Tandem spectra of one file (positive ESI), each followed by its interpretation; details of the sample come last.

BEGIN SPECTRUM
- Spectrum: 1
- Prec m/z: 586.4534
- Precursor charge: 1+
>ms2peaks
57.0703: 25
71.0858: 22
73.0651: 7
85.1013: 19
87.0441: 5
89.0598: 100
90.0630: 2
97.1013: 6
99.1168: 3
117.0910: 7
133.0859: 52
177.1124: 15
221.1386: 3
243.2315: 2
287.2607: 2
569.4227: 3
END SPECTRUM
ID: [M+NH4]+ of C29H60O10; a weak lead is CCCCCCCCCCCOCCOCCOCCOCCOCCOCCOCCOCCOCCO or something close to it. Class: Organooxygen compounds. RT = 6.6 min.
Annotated peaks: 57.0703 C4H9+ | 71.0858 C5H11+ | 73.0651 C4H9O+ | 85.1013 C6H13+ | 87.0441 C4H7O2+ | 89.0598 C4H9O2+ | 97.1013 C7H13+ | 117.0910 C6H13O2+ | 133.0859 C6H13O3+ | 177.1124 C8H17O4+
Possible structures for C29H60O10 [M+NH4]+ (probability): CCCCCCCCCCCOCCOCCOCCOCCOCCOCCOCCOCCOCCO 52% | something else 48%

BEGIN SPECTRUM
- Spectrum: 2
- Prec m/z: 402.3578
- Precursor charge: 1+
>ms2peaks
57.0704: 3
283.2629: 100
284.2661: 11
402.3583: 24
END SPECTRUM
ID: [M]+ of C23H48NO4; a weak lead is 2-hexadecanoyloxyethyl-bis(2-hydroxyethyl)-methylazanium, CCCCCCCCCCCCCCCC(=O)OCC[N+](C)(CCO)CCO or something close to it. RT = 6.5 min.
Annotated peaks: 283.2629 C18H35O2+ | 402.3583 C23H48NO4+ precursor
Possible structures (probability): 2-hexadecanoyloxyethyl-bis(2-hydroxyethyl)-methylazanium, CCCCCCCCCCCCCCCC(=O)OCC[N+](C)(CCO)CCO as [M]+ 70% | 2-[2-[2-(methylamino)ethoxy]ethoxy]ethyl hexadecanoate, CCCCCCCCCCCCCCCC(=O)OCCOCCOCCNC as [M+H]+ 5% | something else 25%

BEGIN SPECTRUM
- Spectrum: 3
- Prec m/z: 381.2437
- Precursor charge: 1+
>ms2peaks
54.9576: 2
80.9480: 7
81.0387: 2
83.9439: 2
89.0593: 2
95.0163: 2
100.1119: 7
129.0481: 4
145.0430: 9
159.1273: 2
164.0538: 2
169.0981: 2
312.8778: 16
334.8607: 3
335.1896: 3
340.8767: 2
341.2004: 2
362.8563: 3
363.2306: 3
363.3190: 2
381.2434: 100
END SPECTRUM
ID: Low-mass fragments fit 100.1119 C6H14N+, 89.0593 C4H9O2+. No confident formula. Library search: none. RT = 6.6 min

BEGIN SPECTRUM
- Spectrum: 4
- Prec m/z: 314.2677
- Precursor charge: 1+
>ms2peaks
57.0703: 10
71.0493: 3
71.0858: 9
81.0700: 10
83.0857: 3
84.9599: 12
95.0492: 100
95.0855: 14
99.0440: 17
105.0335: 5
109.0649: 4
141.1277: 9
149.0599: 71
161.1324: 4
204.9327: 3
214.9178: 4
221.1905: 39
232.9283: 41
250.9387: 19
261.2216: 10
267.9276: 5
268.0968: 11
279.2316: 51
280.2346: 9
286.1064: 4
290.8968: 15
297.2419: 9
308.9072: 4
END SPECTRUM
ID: Tentative composition C18H36NO3+. RT = 6.5 min.
Annotated peaks: 57.0703 C4H9+ | 71.0858 C5H11+ | 81.0700 C6H9+ | 95.0492 C6H7O+ | 95.0855 C7H11+ | 99.0440 C5H7O2+ | 105.0335 C7H5O+ | 141.1277 C9H17O+ | 221.1905 C15H25O+ (loss of C3H11NO2) | 261.2216 C18H29O+ (loss of 2 H2O + NH3) | 279.2316 C18H31O2+ (loss of H2O + NH3) | 297.2419 C18H33O3+ (loss of NH3)

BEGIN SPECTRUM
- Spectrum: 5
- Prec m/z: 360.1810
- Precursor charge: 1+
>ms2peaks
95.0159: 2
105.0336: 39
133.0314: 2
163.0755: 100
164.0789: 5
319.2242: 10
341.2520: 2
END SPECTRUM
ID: Tentatively Di(propylene glycol) dibenzoate, CC(COCC(C)OC(=O)c1ccccc1)OC(=O)c1ccccc1 (C20H22O5, [M+NH4]+). Class: Benzene and substituted derivatives. RT = 6.6 min.
Annotated peaks: 105.0336 C7H5O+ | 163.0755 C10H11O2+
Possible structures for C20H22O5 [M+NH4]+ (probability): Di(propylene glycol) dibenzoate, CC(COCC(C)OC(=O)c1ccccc1)OC(=O)c1ccccc1 62% | 2-(2-benzoyloxypropoxy)propyl benzoate, CC(COC(=O)c1ccccc1)OCC(C)OC(=O)c1ccccc1 14% | 2-(1-benzoyloxypropan-2-yloxy)propyl benzoate, CC(COC(=O)c1ccccc1)OC(C)COC(=O)c1ccccc1 6% | 3-(3-benzoyloxypropoxy)propyl benzoate, O=C(OCCCOCCCOC(=O)c1ccccc1)c1ccccc1 4% | something else 14%

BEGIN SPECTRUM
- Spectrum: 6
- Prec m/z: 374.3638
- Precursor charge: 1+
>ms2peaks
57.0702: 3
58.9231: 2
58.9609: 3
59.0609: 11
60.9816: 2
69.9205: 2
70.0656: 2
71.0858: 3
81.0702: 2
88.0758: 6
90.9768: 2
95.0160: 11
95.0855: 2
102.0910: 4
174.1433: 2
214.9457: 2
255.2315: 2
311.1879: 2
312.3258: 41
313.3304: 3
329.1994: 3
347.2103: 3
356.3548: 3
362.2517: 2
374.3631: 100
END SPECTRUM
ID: Tentative composition C22H48NO3+. RT = 6.3 min.
Annotated peaks: 57.0702 C4H9+ | 70.0656 C4H8N+ | 71.0858 C5H11+ | 81.0702 C6H9+ | 88.0758 C4H10NO+ | 95.0855 C7H11+ | 102.0910 C5H12NO+ | 312.3258 C20H42NO+ (loss of C2H6O2) | 356.3548 C22H46NO2+ (loss of H2O) | 374.3631 C22H48NO3+ precursor
Possible structures for C22H47NO3 [M+H]+ (probability): 2-[hexadecyl-[2-(2-hydroxyethoxy)ethyl]amino]ethanol, CCCCCCCCCCCCCCCCN(CCO)CCOCCO 11% | something else 89%

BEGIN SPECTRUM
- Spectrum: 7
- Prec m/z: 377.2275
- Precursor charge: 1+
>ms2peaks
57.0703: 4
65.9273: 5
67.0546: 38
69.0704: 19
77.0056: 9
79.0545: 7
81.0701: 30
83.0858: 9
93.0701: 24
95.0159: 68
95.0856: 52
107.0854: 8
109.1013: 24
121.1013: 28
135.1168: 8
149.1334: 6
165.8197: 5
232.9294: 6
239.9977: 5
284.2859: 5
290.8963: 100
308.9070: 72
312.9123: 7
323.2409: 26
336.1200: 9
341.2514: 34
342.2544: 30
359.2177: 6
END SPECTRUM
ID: Tentative composition C20H34NaO5+. This scan alone may not settle the call. Much of the strong signal is not assigned to this ion. RT = 6.3 min

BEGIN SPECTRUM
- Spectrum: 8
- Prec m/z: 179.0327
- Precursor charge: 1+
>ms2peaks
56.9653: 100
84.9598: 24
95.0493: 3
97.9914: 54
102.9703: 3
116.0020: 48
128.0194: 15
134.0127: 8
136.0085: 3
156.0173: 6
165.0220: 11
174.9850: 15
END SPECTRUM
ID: Probably not a sample metabolite as such: calcium adduct ion, CaC3H11N2O4+. RT = 6.4 min

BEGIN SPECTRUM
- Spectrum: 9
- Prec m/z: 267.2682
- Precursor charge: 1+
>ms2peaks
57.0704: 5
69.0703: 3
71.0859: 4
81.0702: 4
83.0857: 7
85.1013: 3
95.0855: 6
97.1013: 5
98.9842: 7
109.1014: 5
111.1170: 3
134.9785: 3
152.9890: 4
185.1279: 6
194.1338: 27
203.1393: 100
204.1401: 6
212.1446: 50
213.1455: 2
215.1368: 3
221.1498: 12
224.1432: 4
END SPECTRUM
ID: Low-mass fragments fit 97.1013 C7H13+, 95.0855 C7H11+, 83.0857 C6H11+, 57.0704 C4H9+. No confident formula. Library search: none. RT = 6.5 min

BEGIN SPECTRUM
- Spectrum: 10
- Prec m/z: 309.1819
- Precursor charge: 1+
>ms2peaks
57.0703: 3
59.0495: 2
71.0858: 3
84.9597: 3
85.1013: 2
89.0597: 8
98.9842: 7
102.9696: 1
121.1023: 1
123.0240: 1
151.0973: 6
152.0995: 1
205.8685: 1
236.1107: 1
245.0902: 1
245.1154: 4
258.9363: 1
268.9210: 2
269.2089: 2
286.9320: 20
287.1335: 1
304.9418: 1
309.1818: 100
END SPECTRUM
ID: Low-mass fragments fit 89.0597 C4H9O2+, 85.1013 C6H13+, 71.0858 C5H11+, 59.0495 C3H7O+, 57.0703 C4H9+. Often a marker: 89.0597 (polyethylene glycol unit); isomers are possible. No confident formula. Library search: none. RT = 6.2 min

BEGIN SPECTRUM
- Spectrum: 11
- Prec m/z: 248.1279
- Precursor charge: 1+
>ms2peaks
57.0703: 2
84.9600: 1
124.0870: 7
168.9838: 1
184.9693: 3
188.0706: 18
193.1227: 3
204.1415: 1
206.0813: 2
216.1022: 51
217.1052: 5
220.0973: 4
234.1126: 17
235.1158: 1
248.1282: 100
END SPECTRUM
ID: C14H18NO3+; most likely C14H17NO3 as [M+H]+. No structure assigned. RT = 6.4 min.
Annotated peaks: 188.0706 C11H10NO2+ (loss of C3H8O) | 193.1227 C12H17O2+ (loss of C2HNO) | 206.0813 C11H12NO3+ (loss of C3H6) | 216.1022 C13H14NO2+ (loss of CH4O) | 220.0973 C12H14NO3+ (loss of C2H4) | 234.1126 C13H16NO3+ (loss of CH2) | 248.1282 C14H18NO3+ precursor

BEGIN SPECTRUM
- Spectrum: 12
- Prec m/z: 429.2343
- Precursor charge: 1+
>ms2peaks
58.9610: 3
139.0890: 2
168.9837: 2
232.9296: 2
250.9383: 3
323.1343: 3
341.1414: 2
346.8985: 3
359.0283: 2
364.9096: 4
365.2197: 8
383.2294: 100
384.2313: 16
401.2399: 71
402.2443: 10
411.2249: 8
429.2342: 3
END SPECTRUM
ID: Losses from the precursor: CO to 401.2399, CH2O2 to 383.2294. No confident formula. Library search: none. RT = 6.4 min

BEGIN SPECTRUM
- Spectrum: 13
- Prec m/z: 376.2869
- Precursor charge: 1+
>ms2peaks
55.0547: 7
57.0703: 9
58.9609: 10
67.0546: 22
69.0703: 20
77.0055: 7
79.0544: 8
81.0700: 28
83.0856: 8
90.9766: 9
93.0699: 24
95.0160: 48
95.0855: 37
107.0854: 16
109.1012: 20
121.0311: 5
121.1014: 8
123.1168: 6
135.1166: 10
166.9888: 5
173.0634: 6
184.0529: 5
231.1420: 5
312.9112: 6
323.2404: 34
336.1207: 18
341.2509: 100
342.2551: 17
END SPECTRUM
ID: Losses from the precursor: H2O + NH3 to 341.2509. Low-mass fragments fit 123.1168 C9H15+, 121.1014 C9H13+, 109.1012 C8H13+, 107.0854 C8H11+, 95.0855 C7H11+, 93.0699 C7H9+, 83.0856 C6H11+, 81.0700 C6H9+, 79.0544 C6H7+, 69.0703 C5H9+, 67.0546 C5H7+, 57.0703 C4H9+, 55.0547 C4H7+. Formula candidates: C20H42NO3S+ (84% of fragment height). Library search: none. RT = 6.2 min

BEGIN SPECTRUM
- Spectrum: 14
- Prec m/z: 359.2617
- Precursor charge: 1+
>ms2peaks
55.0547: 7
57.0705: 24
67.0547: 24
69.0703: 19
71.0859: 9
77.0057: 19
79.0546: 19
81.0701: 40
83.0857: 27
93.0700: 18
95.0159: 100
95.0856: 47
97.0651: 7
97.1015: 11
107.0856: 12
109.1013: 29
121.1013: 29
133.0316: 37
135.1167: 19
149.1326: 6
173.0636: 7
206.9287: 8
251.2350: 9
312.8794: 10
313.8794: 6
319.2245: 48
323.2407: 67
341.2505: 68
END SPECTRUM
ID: Losses from the precursor: H2O to 341.2505, 2 H2O to 323.2407. Formula candidates: C20H39O3S+ (91% of fragment height). Under C20H39O3S+: main product ions: 341.2505 C20H37O2S+, 323.2407 C20H35OS+, 173.0636 C8H13O2S+, 149.1326 C11H17+, 135.1167 C10H15+, 133.0316 C5H9O2S+, 121.1013 C9H13+, 109.1013 C8H13+, 107.0856 C8H11+, 97.1015 C7H13+, 97.0651 C6H9O+, 95.0856 C7H11+, 95.0159 C2H7O2S+, 93.0700 C7H9+, 83.0857 C6H11+, 81.0701 C6H9+, 79.0546 C6H7+, 77.0057 C2H5OS+, 71.0859 C5H11+, 69.0703 C5H9+, 67.0547 C5H7+, 57.0705 C4H9+, 55.0547 C4H7+. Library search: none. RT = 6.2 min

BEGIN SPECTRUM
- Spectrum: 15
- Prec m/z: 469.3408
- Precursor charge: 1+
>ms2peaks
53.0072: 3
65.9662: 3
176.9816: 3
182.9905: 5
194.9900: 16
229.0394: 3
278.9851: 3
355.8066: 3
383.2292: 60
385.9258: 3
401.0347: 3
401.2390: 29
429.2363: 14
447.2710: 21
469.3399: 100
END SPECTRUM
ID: The ion is C27H46N2NaO3+. Another ion of the same compound would help confirm this. RT = 6.5 min

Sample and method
Acquired on: Q Exactive
Study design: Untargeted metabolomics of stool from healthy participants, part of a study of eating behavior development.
Method: C18 RP-UHPLC, Q Exactive, positive mode
Run type: standard
Title: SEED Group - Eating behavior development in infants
